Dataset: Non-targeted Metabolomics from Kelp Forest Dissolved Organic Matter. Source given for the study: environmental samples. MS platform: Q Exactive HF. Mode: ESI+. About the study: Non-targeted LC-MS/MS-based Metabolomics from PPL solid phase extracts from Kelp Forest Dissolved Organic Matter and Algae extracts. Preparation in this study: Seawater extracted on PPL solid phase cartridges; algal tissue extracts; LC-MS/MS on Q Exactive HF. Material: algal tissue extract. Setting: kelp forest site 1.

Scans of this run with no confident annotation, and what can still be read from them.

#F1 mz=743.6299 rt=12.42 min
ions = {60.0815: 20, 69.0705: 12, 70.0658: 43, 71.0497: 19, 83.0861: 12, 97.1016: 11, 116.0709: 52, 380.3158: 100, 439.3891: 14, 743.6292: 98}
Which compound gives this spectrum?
By mass alone: 116.0709 C5H10NO2+, 97.1016 C7H13+, 83.0861 C6H11+, 71.0497 C4H7O+, 70.0658 C4H8N+. Often a marker: 70.0658 (proline immonium); isomers are possible. Tentative formulas, best first: C46H83N2O5+ 0.34.

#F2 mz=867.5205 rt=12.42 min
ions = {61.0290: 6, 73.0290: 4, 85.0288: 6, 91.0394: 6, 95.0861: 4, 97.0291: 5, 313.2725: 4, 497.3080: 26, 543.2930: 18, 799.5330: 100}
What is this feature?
By mass alone: 97.0291 C5H5O2+, 91.0394 C3H7O3+, 85.0288 C4H5O2+, 61.0290 C2H5O2+.

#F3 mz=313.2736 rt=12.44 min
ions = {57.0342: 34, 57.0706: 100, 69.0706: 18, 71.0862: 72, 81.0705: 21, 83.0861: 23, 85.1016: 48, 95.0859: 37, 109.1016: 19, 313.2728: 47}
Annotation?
Likely the lipid MG 16:0 (C19H38O4, [M+H-H2O]+). Estimated probability 0.84.
Annotated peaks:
313.2728 precursor
109.1016 C8H13+
95.0859 C7H11+
85.1016 C6H13+
83.0861 C6H11+
81.0705 C6H9+
71.0862 C5H11+
69.0706 C5H9+
57.0706 C4H9+
57.0342 C3H5O+

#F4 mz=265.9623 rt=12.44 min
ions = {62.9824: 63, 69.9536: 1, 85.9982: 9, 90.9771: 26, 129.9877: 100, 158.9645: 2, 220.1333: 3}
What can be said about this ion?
Reads as inorganic or metal-containing ion. Estimated probability 0.80.

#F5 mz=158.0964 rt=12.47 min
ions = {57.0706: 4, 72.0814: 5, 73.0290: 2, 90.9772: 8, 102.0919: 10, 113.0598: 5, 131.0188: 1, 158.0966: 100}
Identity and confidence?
No confident match or formula.

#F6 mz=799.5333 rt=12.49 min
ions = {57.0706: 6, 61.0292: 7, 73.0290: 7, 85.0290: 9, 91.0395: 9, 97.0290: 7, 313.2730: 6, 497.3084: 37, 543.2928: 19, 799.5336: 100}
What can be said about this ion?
Likely formula C45H76O10 ([M+Na]+, ion C45H76NaO10+). Estimated probability 0.71.
Annotated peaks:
799.5336 precursor
543.2928 C29H44NaO8+
497.3084 C25H46NaO8+
97.0290 C5H5O2+
91.0395 C3H7O3+
85.0290 C4H5O2+
73.0290 C3H5O2+
61.0292 C2H5O2+
57.0706 C4H9+

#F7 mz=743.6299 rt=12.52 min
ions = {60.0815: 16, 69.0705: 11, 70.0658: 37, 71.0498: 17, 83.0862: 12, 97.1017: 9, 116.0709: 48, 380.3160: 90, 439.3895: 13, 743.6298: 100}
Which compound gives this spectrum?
By mass alone: 116.0709 C5H10NO2+, 97.1017 C7H13+, 83.0862 C6H11+.

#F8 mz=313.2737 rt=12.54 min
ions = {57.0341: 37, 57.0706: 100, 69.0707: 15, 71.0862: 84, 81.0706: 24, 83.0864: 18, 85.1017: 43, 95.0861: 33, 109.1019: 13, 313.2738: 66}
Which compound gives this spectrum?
Likely the lipid MG 16:0 (C19H38O4, [M+H-H2O]+). Estimated probability 0.84.
Annotated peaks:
313.2738 precursor
109.1019 C8H13+
95.0861 C7H11+
85.1017 C6H13+
83.0864 C6H11+
81.0706 C6H9+
71.0862 C5H11+
69.0707 C5H9+
57.0706 C4H9+
57.0341 C3H5O+

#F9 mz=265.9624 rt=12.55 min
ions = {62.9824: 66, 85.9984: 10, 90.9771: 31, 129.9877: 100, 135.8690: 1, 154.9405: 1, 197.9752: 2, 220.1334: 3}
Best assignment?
Reads as inorganic or metal-containing ion. Estimated probability 0.80.

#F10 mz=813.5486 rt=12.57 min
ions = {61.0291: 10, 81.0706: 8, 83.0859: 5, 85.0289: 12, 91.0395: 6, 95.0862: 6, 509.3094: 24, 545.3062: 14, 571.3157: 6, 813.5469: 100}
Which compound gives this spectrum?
By mass alone: 95.0862 C7H11+, 91.0395 C3H7O3+, 85.0289 C4H5O2+, 83.0859 C6H11+.

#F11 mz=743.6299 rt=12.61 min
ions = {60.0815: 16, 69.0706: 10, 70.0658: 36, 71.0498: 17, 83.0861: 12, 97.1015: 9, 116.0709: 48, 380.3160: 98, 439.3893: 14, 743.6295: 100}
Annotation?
By mass alone: 116.0709 C5H10NO2+, 97.1015 C7H13+, 83.0861 C6H11+.

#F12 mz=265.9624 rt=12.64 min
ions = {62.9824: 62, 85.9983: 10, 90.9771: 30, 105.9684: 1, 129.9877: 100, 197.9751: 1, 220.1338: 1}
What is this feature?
Reads as inorganic or metal-containing ion. Estimated probability 0.80.

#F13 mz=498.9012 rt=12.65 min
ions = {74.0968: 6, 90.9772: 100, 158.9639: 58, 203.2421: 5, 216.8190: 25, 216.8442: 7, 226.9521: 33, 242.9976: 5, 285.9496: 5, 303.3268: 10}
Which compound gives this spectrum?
Probably not a sample metabolite as such: salt cluster ion, C7H3O10F6Na6+. Estimated probability 0.96.

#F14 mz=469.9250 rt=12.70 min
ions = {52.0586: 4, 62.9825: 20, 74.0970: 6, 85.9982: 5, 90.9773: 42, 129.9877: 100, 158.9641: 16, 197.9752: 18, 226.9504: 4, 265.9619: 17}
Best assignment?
Reads as inorganic or metal-containing ion. Estimated probability 0.80.

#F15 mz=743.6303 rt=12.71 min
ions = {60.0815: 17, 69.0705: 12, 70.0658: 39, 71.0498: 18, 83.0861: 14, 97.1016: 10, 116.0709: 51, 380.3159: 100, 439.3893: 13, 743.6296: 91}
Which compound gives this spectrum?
By mass alone: 116.0709 C5H10NO2+, 97.1016 C7H13+, 83.0861 C6H11+, 69.0705 C5H9+.

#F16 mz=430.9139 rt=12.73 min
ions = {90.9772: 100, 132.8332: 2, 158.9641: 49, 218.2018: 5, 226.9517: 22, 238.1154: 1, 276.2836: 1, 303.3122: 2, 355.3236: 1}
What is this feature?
Probably not a sample metabolite as such: salt cluster ion, C6H6O12Na7+. Estimated probability 0.84.

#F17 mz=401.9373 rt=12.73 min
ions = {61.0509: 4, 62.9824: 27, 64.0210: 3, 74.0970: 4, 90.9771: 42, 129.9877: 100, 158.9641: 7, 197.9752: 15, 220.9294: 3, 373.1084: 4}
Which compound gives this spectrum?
Reads as inorganic or metal-containing ion. Estimated probability 0.80.

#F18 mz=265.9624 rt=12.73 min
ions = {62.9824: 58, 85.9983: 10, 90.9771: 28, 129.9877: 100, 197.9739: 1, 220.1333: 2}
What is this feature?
Reads as inorganic or metal-containing ion. Estimated probability 0.80.

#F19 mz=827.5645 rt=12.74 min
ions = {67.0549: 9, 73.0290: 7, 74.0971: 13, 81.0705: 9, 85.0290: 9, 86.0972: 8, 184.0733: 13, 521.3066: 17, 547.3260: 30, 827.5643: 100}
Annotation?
By mass alone: 85.0290 C4H5O2+, 81.0705 C6H9+, 73.0290 C3H5O2+.

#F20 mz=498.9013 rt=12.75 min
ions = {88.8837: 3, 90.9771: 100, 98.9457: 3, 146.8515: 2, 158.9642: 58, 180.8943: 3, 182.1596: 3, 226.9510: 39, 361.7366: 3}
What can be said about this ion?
Probably not a sample metabolite as such: salt cluster ion, C7H3O10F6Na6+. Estimated probability 0.96.

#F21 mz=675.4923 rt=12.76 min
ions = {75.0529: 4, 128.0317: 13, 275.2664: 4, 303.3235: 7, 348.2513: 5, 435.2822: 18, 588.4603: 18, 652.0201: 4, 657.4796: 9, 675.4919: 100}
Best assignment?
Likely formula C37H68N2O7 ([M+Na]+, ion C37H68N2NaO7+).

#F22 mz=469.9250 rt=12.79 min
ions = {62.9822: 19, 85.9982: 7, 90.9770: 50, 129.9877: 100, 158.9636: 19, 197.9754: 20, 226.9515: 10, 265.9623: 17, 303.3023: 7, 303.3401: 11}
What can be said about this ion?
Reads as inorganic or metal-containing ion. Estimated probability 0.80.

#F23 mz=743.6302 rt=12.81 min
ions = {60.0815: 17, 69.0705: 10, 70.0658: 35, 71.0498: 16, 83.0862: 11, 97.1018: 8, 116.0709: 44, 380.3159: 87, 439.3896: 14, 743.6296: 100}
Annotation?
By mass alone: 116.0709 C5H10NO2+, 97.1018 C7H13+, 83.0862 C6H11+, 69.0705 C5H9+.

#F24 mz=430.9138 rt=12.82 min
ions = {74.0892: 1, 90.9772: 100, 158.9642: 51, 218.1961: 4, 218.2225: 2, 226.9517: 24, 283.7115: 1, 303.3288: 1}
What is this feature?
Probably not a sample metabolite as such: salt cluster ion, C6H6O12Na7+. Estimated probability 0.84.

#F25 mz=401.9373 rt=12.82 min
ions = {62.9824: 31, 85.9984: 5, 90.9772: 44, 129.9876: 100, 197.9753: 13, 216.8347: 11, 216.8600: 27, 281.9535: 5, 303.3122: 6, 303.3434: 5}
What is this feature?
Reads as inorganic or metal-containing ion. Estimated probability 0.80.

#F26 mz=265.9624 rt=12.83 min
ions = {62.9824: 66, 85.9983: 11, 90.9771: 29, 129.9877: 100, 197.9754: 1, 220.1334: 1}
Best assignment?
Reads as inorganic or metal-containing ion. Estimated probability 0.80.

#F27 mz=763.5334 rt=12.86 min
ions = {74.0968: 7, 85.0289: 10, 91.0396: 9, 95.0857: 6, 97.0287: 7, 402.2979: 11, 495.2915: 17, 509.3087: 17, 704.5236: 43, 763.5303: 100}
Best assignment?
By mass alone: 97.0287 C5H5O2+, 95.0857 C7H11+, 91.0396 C3H7O3+, 85.0289 C4H5O2+, 74.0968 C4H12N+.

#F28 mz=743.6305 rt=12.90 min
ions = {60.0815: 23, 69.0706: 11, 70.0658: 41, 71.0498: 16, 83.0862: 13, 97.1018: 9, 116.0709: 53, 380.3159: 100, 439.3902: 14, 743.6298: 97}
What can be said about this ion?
By mass alone: 116.0709 C5H10NO2+, 97.1018 C7H13+, 83.0862 C6H11+.

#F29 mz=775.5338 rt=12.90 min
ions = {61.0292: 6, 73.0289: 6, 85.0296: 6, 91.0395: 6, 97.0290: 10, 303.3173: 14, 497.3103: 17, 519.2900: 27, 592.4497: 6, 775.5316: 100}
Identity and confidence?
By mass alone: 97.0290 C5H5O2+, 91.0395 C3H7O3+, 73.0289 C3H5O2+.

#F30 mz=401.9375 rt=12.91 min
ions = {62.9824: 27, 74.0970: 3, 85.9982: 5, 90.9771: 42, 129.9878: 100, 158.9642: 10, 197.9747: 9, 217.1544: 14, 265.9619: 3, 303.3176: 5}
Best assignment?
Reads as inorganic or metal-containing ion. Estimated probability 0.80.

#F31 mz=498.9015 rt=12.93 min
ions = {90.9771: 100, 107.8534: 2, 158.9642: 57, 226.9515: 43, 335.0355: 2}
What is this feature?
Probably not a sample metabolite as such: salt cluster ion, C7H3O10F6Na6+. Estimated probability 0.96.

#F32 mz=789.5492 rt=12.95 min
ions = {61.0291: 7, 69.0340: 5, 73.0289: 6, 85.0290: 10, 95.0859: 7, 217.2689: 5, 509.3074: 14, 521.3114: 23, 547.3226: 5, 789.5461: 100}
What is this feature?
By mass alone: 95.0859 C7H11+, 85.0290 C4H5O2+, 73.0289 C3H5O2+, 69.0340 C4H5O+.

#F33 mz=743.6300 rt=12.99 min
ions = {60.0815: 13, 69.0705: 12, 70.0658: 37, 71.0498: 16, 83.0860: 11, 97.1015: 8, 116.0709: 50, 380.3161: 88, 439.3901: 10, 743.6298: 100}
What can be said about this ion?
By mass alone: 116.0709 C5H10NO2+, 97.1015 C7H13+, 83.0860 C6H11+.

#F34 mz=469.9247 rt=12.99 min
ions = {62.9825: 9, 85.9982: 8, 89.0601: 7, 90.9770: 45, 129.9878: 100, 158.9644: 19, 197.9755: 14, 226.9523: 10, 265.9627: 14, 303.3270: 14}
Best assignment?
Reads as inorganic or metal-containing ion. Estimated probability 0.80.
